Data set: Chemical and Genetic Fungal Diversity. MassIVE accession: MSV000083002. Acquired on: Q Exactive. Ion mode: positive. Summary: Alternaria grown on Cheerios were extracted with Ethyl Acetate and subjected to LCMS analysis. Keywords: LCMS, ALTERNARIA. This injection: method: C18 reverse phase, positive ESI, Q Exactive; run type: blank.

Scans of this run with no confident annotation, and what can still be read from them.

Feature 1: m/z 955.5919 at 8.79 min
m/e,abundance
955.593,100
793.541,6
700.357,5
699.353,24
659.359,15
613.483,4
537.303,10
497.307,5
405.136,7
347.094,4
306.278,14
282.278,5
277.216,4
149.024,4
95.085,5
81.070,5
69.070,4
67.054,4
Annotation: Mass differences fit C6H10O5 to 793.541. Low-mass fragments fit 95.085 C7H11+, 81.070 C6H9+, 69.070 C5H9+, 67.054 C5H7+.

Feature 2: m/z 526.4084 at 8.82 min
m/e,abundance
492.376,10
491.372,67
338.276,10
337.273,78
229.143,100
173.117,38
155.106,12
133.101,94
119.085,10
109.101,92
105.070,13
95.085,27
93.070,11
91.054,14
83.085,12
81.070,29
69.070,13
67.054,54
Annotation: Ion formula probably C30H56NO6+.
Annotated peaks: 491.372 C30H51O5+; 337.273 C21H37O3+; 229.143 C12H21O4+; 173.117 C9H17O3+; 155.106 C9H15O2+; 133.101 C10H13+; 119.085 C9H11+; 109.101 C8H13+; 105.070 C8H9+; 95.085 C7H11+; 93.070 C7H9+; 91.054 C7H7+; 83.085 C6H11+; 81.070 C6H9+; 69.070 C5H9+; 67.054 C5H7+

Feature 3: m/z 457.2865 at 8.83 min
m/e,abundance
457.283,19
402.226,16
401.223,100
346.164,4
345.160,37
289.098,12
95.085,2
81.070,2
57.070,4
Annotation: Ion formula probably C28H42O3P+. (p = 0.71).
Candidates for C28H41O3P [M+H]+, with the chance of each: CC(C)(C)c1cc(C(C)(C)C)c2op(O)oc3c(C(C)(C)C)cc(C(C)(C)C)cc3c2c1 (27%); none of these (73%)
Annotated peaks: 457.283 C28H42O3P+ precursor; 401.223 C24H34O3P+; 345.160 C20H26O3P+; 289.098 C16H18O3P+

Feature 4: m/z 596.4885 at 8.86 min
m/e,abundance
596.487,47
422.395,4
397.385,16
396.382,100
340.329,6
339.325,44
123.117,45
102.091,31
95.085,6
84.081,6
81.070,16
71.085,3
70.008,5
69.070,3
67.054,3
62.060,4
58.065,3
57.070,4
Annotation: Likely formula C35H65NO6 ([M+H]+, ion C35H66NO6+). (p = 0.79).
Candidates for C35H65NO6 [M+H]+, with the chance of each: CCCCCCCCCCCCCCCCCCCC(=O)OCCN1C(C)(C)CC(OC(=O)CCC(=O)O)CC1(C)C (in silico) (15%); none of these (85%)
Annotated peaks: 596.487 C35H66NO6+ precursor; 396.382 C25H50NO2+; 339.325 C22H43O2+; 123.117 C9H15+; 102.091 C5H12NO+; 95.085 C7H11+; 84.081 C5H10N+; 81.070 C6H9+; 62.060 C2H8NO+

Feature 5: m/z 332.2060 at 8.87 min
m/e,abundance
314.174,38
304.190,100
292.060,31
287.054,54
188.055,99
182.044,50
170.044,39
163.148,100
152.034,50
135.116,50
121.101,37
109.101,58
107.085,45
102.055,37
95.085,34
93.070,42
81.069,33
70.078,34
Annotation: Ion formula probably C16H30NO6+. This scan alone may not settle the call. (p = 0.79).
Annotated peaks: 188.055 C7H10NO5+; 182.044 C8H8NO4+; 170.044 C7H8NO4+; 163.148 C12H19+; 152.034 C7H6NO3+; 135.116 C10H15+; 121.101 C9H13+; 109.101 C8H13+; 107.085 C8H11+; 95.085 C7H11+; 93.070 C7H9+; 81.069 C6H9+

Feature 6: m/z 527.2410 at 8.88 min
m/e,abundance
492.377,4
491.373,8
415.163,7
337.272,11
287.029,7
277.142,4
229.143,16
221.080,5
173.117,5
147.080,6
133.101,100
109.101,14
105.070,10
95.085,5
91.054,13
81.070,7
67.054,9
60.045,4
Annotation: Low-mass fragments fit 133.101 C10H13+, 109.101 C8H13+, 105.070 C8H9+, 95.085 C7H11+, 91.054 C7H7+, 81.070 C6H9+, 67.054 C5H7+. Ranked ion formulas (unconfirmed): C25H39N2O8S+ (89% of fragment height).

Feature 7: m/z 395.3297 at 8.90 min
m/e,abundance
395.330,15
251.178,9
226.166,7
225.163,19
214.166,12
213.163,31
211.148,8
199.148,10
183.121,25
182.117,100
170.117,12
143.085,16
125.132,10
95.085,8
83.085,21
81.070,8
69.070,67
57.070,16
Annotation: Composition C28H43O+; not identified further. (p = 0.99).
Candidates for C28H42O [M+H]+, with the chance of each: CC(C)C(C)C=CC(C)C1CC=C2C3=C(CCC21C)C1(C)CCC(O)CC1=CC3 (31%); none of these (69%)
Annotated peaks: 395.330 C28H43O+ precursor; 251.178 C19H23+; 225.163 C17H21+; 213.163 C16H21+; 211.148 C16H19+; 199.148 C15H19+; 143.085 C11H11+; 125.132 C9H17+; 95.085 C7H11+; 83.085 C6H11+; 81.070 C6H9+; 69.070 C5H9+; 57.070 C4H9+

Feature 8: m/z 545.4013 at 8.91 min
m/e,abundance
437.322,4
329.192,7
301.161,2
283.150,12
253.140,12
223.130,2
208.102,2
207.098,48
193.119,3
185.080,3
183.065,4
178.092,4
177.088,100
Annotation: No confident match or formula.
